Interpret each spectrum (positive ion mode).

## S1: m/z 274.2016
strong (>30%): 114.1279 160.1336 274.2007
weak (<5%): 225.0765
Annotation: Ion C14H28NO4+, likely [M+H]+ of C14H27NO4; structure open. RT = 5.5 min.
Peaks: 274.2007: C14H28NO4+ (precursor); 160.1336: C8H18NO2+ loss of C6H10O2; 114.1279: C7H16N+ loss of C7H12O4

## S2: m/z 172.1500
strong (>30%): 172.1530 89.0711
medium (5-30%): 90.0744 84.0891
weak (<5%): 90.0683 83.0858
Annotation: No confident formula. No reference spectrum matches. RT = 5.6 min

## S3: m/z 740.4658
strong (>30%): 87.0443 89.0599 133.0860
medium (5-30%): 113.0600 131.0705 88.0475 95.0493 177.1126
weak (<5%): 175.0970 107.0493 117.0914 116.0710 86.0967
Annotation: Tentatively HO-PEG16-OH, OCCOCCOCCOCCOCCOCCOCCOCCOCCOCCOCCOCCOCCOCCOCCOCCO (C32H66O17, [M+NH4]+). Likely class: Organooxygen compounds. RT = 5.6 min.
Chance of each structure for C32H66O17 [M+NH4]+: HO-PEG16-OH, OCCOCCOCCOCCOCCOCCOCCOCCOCCOCCOCCOCCOCCOCCOCCOCCO 60%; CCOC(O)COCCOCCOCCOCCOCCOCCOCCOCCOCCOCCOCCOCCOCCOCCO 5%; not listed 35%
Peaks: 177.1126: C8H17O4+; 133.0860: C6H13O3+; 131.0705: C6H11O3+; 113.0600: C6H9O2+; 95.0493: C6H7O+; 89.0599: C4H9O2+; 87.0443: C4H7O2+

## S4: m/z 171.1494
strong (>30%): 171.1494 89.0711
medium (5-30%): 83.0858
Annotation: Ion C9H19N2O+, likely [M+H]+ of C9H18N2O; structure open. RT = 5.5 min.
Chance of each structure for C9H18N2O [M+H]+: 2-amino-N-cyclohexylpropanamide, CC(N)C(=O)NC1CCCCC1 8%; 2-(methylamino)-N-(1-methylcyclopentyl)acetamide, CNCC(=O)NC1(C)CCCC1 4%; 1-Cyclohexyl-3-ethylurea, CCNC(=O)NC1CCCCC1 4%; not listed 84%
Peaks: 171.1494: C9H19N2O+ (precursor); 89.0711: C3H9N2O+ loss of C6H10; 83.0858: C6H11+ loss of C3H8N2O

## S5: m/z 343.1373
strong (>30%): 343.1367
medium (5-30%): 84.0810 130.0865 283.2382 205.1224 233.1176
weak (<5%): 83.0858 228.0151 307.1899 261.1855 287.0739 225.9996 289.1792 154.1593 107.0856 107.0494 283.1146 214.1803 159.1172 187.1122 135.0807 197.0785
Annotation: Neutral losses: C4H8 to 287.0739, C6H10O4 to 197.0785. By mass alone: 159.1172 C12H15+, 135.0807 C9H11O+, 130.0865 C6H12NO2+, 107.0856 C8H11+, 107.0494 C7H7O+, 84.0810 C5H10N+, 83.0858 C6H11+. Often a marker: 84.0810 (lysine or pipecolate immonium); isomers are possible. No confident formula. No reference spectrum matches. RT = 5.6 min

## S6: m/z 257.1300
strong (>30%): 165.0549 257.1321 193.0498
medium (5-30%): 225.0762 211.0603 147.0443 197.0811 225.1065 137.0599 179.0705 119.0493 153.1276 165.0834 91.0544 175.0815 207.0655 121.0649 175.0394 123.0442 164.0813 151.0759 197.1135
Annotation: By mass alone: 153.1276 C10H17O+, 151.0759 C9H11O2+, 123.0442 C7H7O2+, 121.0649 C8H9O+, 91.0544 C7H7+. No confident formula. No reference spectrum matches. RT = 5.6 min

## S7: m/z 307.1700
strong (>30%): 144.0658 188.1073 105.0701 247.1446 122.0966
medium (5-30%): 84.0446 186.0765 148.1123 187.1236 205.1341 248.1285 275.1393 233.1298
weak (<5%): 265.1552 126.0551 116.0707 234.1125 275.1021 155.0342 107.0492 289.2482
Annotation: By mass alone: 148.1123 C10H14N+, 144.0658 C6H10NO3+, 122.0966 C8H12N+, 105.0701 C8H9+, 84.0446 C4H6NO+. Often a marker: 84.0446 (glutamate or glutamine fragment); isomers are possible. No confident formula. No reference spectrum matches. RT = 5.6 min

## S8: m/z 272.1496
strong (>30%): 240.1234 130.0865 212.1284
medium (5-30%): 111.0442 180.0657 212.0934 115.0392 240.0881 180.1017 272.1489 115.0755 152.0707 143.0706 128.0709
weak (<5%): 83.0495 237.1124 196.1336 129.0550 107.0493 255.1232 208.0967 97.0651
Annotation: Ion C13H22NO5+, likely [M+H]+ of C13H21NO5; structure open. RT = 5.6 min.
Peaks: 272.1489: C13H22NO5+ (precursor); 240.1234: C12H18NO4+ loss of CH4O; 237.1124: C13H17O4+ loss of H2O + NH3; 212.1284: C11H18NO3+ loss of C2H4O2; 196.1336: C11H18NO2+ loss of C2H4O3; 180.1017: C10H14NO2+ loss of C3H8O3; 152.0707: C8H10NO2+ loss of C5H12O3; 143.0706: C7H11O3+ loss of C6H11NO2; 130.0865: C6H12NO2+ loss of C7H10O3; 128.0709: C6H10NO2+ loss of C7H12O3; 115.0755: C6H11O2+ loss of C7H11NO3; 115.0392: C5H7O3+ loss of C8H15NO2; 111.0442: C6H7O2+ loss of C7H15NO3; 83.0495: C5H7O+ loss of C8H15NO4

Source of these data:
Source given for the study: environmental samples
Mass spectrometer: Q Exactive
Run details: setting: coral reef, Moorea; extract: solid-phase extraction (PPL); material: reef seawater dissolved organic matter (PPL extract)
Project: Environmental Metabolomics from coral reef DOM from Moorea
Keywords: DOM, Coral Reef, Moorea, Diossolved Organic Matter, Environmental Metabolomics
